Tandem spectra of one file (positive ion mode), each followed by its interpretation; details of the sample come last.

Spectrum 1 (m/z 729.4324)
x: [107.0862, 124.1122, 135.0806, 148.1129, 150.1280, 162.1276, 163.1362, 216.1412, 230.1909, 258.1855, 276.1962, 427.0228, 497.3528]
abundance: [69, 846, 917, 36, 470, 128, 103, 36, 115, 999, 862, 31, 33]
label: ["C8H11+", "C8H14N+", "C9H11O+", null, "C10H16N+", "C11H16N+", "C11H17N+•", null, "C16H24N+", "C17H24NO+", "C17H26NO2+", null, null]
-> Ion formula probably C40H61N2O10+. Retention time: 472 s.

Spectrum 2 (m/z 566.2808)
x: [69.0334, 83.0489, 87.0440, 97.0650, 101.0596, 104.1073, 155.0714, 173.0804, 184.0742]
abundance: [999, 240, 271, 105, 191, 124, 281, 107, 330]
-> Fragments with one fitting formula: 104.1073 C5H14NO+, 101.0596 C5H9O2+, 97.0650 C6H9O+, 87.0440 C4H7O2+, 83.0489 C5H7O+, 69.0334 C4H5O+. Retention time: 854 s.

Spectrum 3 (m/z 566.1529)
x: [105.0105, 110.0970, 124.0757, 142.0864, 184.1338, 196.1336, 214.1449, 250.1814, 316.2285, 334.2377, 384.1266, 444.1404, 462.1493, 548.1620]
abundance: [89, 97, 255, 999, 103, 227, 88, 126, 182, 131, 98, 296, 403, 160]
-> Fragments with one fitting formula: 142.0864 C7H12NO2+, 124.0757 C7H10NO+. Retention time: 671 s.

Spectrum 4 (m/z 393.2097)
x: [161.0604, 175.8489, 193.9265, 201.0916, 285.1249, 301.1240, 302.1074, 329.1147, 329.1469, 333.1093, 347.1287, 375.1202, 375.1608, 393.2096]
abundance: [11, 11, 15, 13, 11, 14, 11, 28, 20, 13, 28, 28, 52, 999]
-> The ion is C16H34NaO9+. This ion alone may not settle the call. Retention time: 129 s.

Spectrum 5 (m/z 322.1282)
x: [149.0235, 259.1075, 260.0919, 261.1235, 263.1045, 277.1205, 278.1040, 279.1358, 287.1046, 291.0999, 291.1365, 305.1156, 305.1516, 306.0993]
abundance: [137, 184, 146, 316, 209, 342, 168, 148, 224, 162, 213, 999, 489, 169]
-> No confident match or formula. Retention time: 117 s.

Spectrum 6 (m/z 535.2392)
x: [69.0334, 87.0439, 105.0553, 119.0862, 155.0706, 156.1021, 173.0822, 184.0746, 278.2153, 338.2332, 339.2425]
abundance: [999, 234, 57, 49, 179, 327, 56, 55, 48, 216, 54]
label: ["C4H5O+", "C4H7O2+", "C4H9O3+", "C9H11+", "C8H11O3+", null, null, null, null, null, null]
-> Tentatively CC(O)CC(=O)OC(C)CC(=O)OC(C)CC(=O)OC(C)CC(=O)OC(C)CC(=O)OC(C)CC(=O)O or a related isomer (C24H38O13, [M+H]+). Retention time: 879 s.
Ranked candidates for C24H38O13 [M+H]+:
- CC(O)CC(=O)OC(C)CC(=O)OC(C)CC(=O)OC(C)CC(=O)OC(C)CC(=O)OC(C)CC(=O)O: 0.41
- not listed: 0.59

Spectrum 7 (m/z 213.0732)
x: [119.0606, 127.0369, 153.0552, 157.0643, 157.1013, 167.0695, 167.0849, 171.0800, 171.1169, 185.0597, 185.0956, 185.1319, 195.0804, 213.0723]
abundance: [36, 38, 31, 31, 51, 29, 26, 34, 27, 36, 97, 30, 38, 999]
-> Fragments with one fitting formula: 119.0606 C7H7N2+. Retention time: 152 s.

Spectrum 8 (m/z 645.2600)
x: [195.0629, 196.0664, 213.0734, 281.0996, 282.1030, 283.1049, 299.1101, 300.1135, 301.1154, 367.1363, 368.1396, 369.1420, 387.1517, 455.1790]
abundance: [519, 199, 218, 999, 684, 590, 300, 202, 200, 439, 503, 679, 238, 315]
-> Ranked ion formulas (unconfirmed): C25H42N4NaO14+ (score 0.10, explains 96%). Retention time: 874 s.

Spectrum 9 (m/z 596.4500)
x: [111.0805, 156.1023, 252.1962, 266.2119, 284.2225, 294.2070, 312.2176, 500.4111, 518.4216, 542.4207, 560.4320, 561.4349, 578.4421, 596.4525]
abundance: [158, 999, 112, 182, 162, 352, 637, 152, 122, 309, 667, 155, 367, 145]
label: ["C7H11O+", "C8H14NO2+", "C15H26NO2+", "C16H28NO2+", "C16H30NO3+", "C17H28NO3+", "C17H30NO4+", "C32H54NO3+ (loss of C2H8O4)", "C32H56NO4+ (loss of C2H6O3)", "C34H56NO4+ (loss of 3 H2O)", "C34H58NO5+ (loss of 2 H2O)", null, "C34H60NO6+ (loss of H2O)", "C34H62NO7+ (precursor)"]
-> Ion C34H62NO7+, likely [M+H]+ of C34H61NO7; structure open. Retention time: 927 s.

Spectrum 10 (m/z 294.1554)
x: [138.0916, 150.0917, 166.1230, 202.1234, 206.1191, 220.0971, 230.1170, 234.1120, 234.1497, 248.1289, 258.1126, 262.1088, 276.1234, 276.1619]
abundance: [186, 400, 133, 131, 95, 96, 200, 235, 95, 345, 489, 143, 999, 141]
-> Ion formula probably C12H24NO7+. This ion alone may not settle the call. Retention time: 435 s.

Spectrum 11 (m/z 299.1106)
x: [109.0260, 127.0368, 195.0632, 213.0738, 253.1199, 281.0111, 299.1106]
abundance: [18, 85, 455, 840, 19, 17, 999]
label: [null, "C4H8NaO3+", "C8H12NaO4+", "C8H14NaO5+ (loss of C4H6O2)", null, null, "C12H20NaO7+ (precursor)"]
-> Likely 3R-[3R-(3R-Hydroxybutyryloxy)-butyryloxy)buteric acid, CC(O)CC(=O)OC(C)CC(=O)OC(C)CC(=O)O (C12H20O7, [M+Na]+). Retention time: 394 s.
Ranked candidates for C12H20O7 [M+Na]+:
- 3R-[3R-(3R-Hydroxybutyryloxy)-butyryloxy)buteric acid, CC(O)CC(=O)OC(C)CC(=O)OC(C)CC(=O)O: 0.71
- not listed: 0.29

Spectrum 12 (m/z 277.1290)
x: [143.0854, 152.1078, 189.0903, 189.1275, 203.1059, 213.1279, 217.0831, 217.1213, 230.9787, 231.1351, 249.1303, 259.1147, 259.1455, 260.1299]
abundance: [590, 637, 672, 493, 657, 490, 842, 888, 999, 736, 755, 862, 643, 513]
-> Ion formula probably C12H21O7+. This ion alone may not settle the call. Retention time: 434 s.

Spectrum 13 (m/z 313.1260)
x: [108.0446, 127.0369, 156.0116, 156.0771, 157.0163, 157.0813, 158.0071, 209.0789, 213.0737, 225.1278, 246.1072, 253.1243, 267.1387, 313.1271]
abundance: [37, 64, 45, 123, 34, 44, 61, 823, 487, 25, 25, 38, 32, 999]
label: [null, "C4H8NaO3+", null, null, null, null, null, "C9H14NaO4+", "C8H14NaO5+", null, null, null, null, "C13H22NaO7+ (precursor)"]
-> Ion formula probably C13H22NaO7+. The call may need more than this one scan. Retention time: 536 s.

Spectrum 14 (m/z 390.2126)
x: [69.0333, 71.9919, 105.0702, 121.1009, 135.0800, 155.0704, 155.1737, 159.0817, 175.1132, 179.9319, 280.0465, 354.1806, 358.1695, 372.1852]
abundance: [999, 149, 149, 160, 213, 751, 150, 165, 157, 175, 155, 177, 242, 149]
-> Fragments with one fitting formula: 155.0704 C8H11O3+, 121.1009 C9H13+, 105.0702 C8H9+, 69.0333 C4H5O+. Ranked ion formulas (unconfirmed): C18H32NO8+ (score 0.12, explains 29%). Retention time: 755 s.

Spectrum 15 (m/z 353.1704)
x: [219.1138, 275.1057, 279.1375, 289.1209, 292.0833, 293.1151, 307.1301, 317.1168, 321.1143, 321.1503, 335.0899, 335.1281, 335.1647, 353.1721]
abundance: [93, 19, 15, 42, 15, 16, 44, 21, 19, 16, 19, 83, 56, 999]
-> Unassigned. Retention time: 194 s.

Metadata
Source given for the study: environmental samples
Mass spectrometer: Q Exactive
Study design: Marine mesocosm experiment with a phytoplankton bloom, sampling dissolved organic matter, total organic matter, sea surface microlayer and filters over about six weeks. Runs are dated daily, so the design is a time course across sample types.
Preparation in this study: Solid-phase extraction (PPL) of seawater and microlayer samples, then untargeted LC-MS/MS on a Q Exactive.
This injection: extract: solid-phase extraction (PPL); material: total organic matter; setting: seaspray mesocosm
Study: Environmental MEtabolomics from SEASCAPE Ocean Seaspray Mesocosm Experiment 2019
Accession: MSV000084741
